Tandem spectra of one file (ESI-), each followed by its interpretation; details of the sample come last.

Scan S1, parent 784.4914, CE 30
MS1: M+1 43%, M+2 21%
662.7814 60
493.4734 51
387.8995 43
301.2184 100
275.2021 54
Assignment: Tentative composition C45H71NO8P-. RT = 382 s

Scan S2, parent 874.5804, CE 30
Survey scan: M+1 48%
387.4004 11 C28H51-
293.2126 100 C18H29O3-
282.2527 13
281.2488 69 C18H33O2-
221.0959 9
185.1184 8 C10H17O3-
Assignment: Likely the lipid PC 36:3;O2 (C44H82NO10P, [M+CH3COO]-). A better scan would help confirm this. Confidence 0.71. RT = 382 s

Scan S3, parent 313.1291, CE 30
295.2314 27
129.9579 17
91.0225 33
87.0086 28 C3H3O3-
59.0139 100 C2H3O2-
51.9990 17
Assignment: Ion formula C15H21O7-; adduct and structure open. A better scan would help confirm this. Confidence 0.96. The spectrum may be mixed. RT = 382 s

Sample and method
Sample origin: Caenorhabditis elegans
MS platform: Thermo Orbitrap ID-X Tribrid
Sample: medium: NGM plates with OP50, 51 mM NaCl; genotype: wild type; material: whole worms (day 1 adults); method: negative mode lipidomics, C18; time: day 1 adult; chromatography: Reversed phase; Thermo Accucore Vanquish C18+ UHPLC (100 x 2.1mm, 1.5um)
Dataset: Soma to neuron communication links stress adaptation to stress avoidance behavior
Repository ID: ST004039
